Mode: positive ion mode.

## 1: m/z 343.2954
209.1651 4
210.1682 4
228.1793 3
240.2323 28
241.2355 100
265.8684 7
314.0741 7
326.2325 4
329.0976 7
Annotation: Best ion formula, uncertain: C19H39N2O3+. Much of the strong signal is not assigned to this ion. RT 59.7 min.

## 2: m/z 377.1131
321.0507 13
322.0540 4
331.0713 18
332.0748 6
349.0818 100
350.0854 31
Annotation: Losses from the precursor: C2H4 to 349.0818, C2H6O to 331.0713, C4H8 to 321.0507. No confident formula. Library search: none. RT 59.8 min.

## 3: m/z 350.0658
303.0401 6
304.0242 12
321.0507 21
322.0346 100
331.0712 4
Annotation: Losses from the precursor: C2H4 to 322.0346, C2H6O to 304.0242. No confident formula. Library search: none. RT 60.0 min.

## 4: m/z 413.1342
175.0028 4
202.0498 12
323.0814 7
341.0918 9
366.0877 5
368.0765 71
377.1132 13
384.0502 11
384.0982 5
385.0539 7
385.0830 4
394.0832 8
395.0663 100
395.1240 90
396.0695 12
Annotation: Losses from the precursor: H2O to 395.1240, 2 H2O to 377.1132, C2H7N to 368.0765. No confident formula. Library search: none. RT 60.1 min.

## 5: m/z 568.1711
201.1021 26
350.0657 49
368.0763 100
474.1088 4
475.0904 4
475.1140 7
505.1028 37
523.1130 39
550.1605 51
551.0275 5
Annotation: Losses from the precursor: H2O to 550.1605, C2H7N to 523.1130. Candidate ion formulas, none certain: C27H32NNaO9P+ 0.42; C31H26N3O8+ 0.14. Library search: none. RT 60.2 min.

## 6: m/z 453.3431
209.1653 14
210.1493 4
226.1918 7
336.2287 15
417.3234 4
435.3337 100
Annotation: [M+H]+ of C24H44N4O4; best candidate, uncertain: O=C1CCCCC(=O)NCCCCCCNC(=O)CCCCC(=O)NCCCCCCN1. Class: Lactams. Confidence 0.64. RT 60.2 min.
Peaks:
m/z 209.1653 C12H21N2O+
m/z 210.1493 C12H20NO2+
m/z 226.1918 C12H24N3O+
m/z 336.2287 C18H30N3O3+
m/z 417.3234 C24H41N4O2+
m/z 435.3337 C24H43N4O3+
Chance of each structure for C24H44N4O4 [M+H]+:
O=C1CCCCC(=O)NCCCCCCNC(=O)CCCCC(=O)NCCCCCCN1 64%
O=C1CCCCCNC(=O)CCCCCNC(=O)CCCCCNC(=O)CCCCCN1 8%
not listed 28%

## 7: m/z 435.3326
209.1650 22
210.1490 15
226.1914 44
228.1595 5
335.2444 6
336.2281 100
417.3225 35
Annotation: Best ion formula, uncertain: C24H43N4O3+. Possibly formed in the source. Confidence 0.69. RT 60.4 min.
Peaks:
m/z 209.1650 C12H21N2O+
m/z 210.1490 C12H20NO2+
m/z 226.1914 C12H24N3O+
m/z 228.1595 C12H22NO3+
m/z 335.2444 C18H31N4O2+
m/z 336.2281 C18H30N3O3+
m/z 417.3225 C24H41N4O2+

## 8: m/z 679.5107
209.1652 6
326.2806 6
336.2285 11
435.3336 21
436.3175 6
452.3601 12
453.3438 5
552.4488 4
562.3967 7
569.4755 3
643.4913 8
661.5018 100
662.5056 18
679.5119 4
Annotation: [M+H]+ of C36H66N6O6; best candidate, uncertain: O=C1CCCCC(=O)NCCCCCCNC(=O)CCCCC(=O)NCCCCCCNC(=O)CCCCC(=O)NCCCCCCN1. Confidence 0.64. RT 60.6 min.
Peaks:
m/z 209.1652 C12H21N2O+
m/z 326.2806 C18H36N3O2+
m/z 336.2285 C18H30N3O3+
m/z 435.3336 C24H43N4O3+
m/z 436.3175 C24H42N3O4+
m/z 452.3601 C24H46N5O3+
m/z 453.3438 C24H45N4O4+
m/z 562.3967 C30H52N5O5+
m/z 643.4913 C36H63N6O4+
m/z 661.5018 C36H65N6O5+
m/z 679.5119 precursor
Chance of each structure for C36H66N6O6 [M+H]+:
O=C1CCCCC(=O)NCCCCCCNC(=O)CCCCC(=O)NCCCCCCNC(=O)CCCCC(=O)NCCCCCCN1 64%
not listed 36%

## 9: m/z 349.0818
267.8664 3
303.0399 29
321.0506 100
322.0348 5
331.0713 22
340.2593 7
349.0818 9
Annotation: Losses from the precursor: H2O to 331.0713, C2H4 to 321.0506, C2H6O to 303.0399. Candidate ion formulas, none certain: C17H18O6P+ 0.49; C19H13N2O5+ 0.43. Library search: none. RT 60.7 min.

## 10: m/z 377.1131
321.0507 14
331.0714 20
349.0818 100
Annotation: Losses from the precursor: C2H4 to 349.0818, C2H6O to 331.0714, C4H8 to 321.0507. Candidate ion formulas, none certain: C21H17N2O5+ 0.52. Top candidate: [M+H]+ of C21H16N2O5. Assuming C21H17N2O5+: fragments: 349.0818 C19H13N2O5+, 331.0714 C19H11N2O4+, 321.0507 C17H9N2O5+. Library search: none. RT 60.7 min.

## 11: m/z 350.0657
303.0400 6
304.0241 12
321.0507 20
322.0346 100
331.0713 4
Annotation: Losses from the precursor: C2H4 to 322.0346, C2H6O to 304.0241. No confident formula. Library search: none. RT 61.0 min.

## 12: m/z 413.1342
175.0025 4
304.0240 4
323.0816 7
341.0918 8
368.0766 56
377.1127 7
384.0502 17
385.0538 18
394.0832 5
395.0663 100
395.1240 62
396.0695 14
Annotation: Losses from the precursor: H2O to 395.1240, C2H7N to 368.0766. No confident formula. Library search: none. RT 61.1 min.

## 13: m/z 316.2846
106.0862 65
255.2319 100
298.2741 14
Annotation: [M+H]+ of C18H37NO3; a weak lead is N,N-bis(2-hydroxyethyl)tetradecanamide, CCCCCCCCCCCCCC(=O)N(CCO)CCO or something close to it. Class: Fatty Acyls. Confidence 0.52. RT 61.2 min.
Peaks:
m/z 106.0862 C4H12NO2+
m/z 255.2319 C16H31O2+
m/z 298.2741 C18H36NO2+
Chance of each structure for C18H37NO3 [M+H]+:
N,N-bis(2-hydroxyethyl)tetradecanamide, CCCCCCCCCCCCCC(=O)N(CCO)CCO 43%
not listed 57%

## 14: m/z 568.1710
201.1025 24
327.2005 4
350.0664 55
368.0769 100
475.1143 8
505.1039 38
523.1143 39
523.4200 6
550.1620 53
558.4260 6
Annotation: Losses from the precursor: H2O to 550.1620, C2H7N to 523.1143. Candidate ion formulas, none certain: C31H26N3O8+ 0.31. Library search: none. RT 61.2 min.

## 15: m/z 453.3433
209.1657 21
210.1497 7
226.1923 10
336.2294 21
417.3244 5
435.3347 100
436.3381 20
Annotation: [M+H]+ of C24H44N4O4; best candidate, uncertain: O=C1CCCCC(=O)NCCCCCCNC(=O)CCCCC(=O)NCCCCCCN1. Class: Lactams. Confidence 0.65. RT 61.2 min.
Peaks:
m/z 209.1657 C12H21N2O+
m/z 210.1497 C12H20NO2+
m/z 226.1923 C12H24N3O+
m/z 336.2294 C18H30N3O3+
m/z 417.3244 C24H41N4O2+
m/z 435.3347 C24H43N4O3+
Chance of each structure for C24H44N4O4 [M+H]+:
O=C1CCCCC(=O)NCCCCCCNC(=O)CCCCC(=O)NCCCCCCN1 65%
O=C1CCCCCNC(=O)CCCCCNC(=O)CCCCCNC(=O)CCCCCN1 8%
not listed 27%

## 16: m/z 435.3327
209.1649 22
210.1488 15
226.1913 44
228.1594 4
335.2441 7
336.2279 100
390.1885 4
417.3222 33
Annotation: Best ion formula, uncertain: C24H43N4O3+. Possibly formed in the source. Confidence 0.68. RT 61.4 min.
Peaks:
m/z 209.1649 C12H21N2O+
m/z 210.1488 C12H20NO2+
m/z 226.1913 C12H24N3O+
m/z 228.1594 C12H22NO3+
m/z 335.2441 C18H31N4O2+
m/z 336.2279 C18H30N3O3+
m/z 417.3222 C24H41N4O2+

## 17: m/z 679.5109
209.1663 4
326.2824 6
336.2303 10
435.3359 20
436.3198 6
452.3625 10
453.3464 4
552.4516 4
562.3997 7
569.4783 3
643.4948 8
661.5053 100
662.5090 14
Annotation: [M+H]+ of C36H66N6O6; best candidate, uncertain: O=C1CCCCC(=O)NCCCCCCNC(=O)CCCCC(=O)NCCCCCCNC(=O)CCCCC(=O)NCCCCCCN1. Confidence 0.64. RT 61.6 min.
Peaks:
m/z 209.1663 C12H21N2O+
m/z 435.3359 C24H43N4O3+
m/z 436.3198 C24H42N3O4+
m/z 452.3625 C24H46N5O3+
m/z 453.3464 C24H45N4O4+
m/z 643.4948 C36H63N6O4+
m/z 661.5053 C36H65N6O5+
Chance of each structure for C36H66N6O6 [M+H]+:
O=C1CCCCC(=O)NCCCCCCNC(=O)CCCCC(=O)NCCCCCCNC(=O)CCCCC(=O)NCCCCCCN1 64%
not listed 36%

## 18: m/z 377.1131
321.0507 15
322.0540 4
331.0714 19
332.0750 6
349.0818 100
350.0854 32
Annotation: Losses from the precursor: C2H4 to 349.0818, C2H6O to 331.0714, C4H8 to 321.0507. No confident formula. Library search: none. RT 61.6 min.

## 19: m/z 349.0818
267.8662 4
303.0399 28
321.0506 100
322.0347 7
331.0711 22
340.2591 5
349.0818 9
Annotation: Losses from the precursor: H2O to 331.0711, C2H4 to 321.0506, C2H6O to 303.0399. Candidate ion formulas, none certain: C19H13N2O5+ 0.63. Top candidate: [M+H]+ of C19H12N2O5. Assuming C19H13N2O5+: fragment formulas: 331.0711 C19H11N2O4+, 321.0506 C17H9N2O5+. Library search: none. RT 61.7 min.

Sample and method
Source given for the study: environmental samples
Mass spectrometer: LTQ Orbitrap Velos Pro
Time: day 14
Treatment: DBNPA biocide
Microcosm type: biotic
Setting: East Elk stream
Material: stream water
Health: hydraulic fracturing unimpacted
Data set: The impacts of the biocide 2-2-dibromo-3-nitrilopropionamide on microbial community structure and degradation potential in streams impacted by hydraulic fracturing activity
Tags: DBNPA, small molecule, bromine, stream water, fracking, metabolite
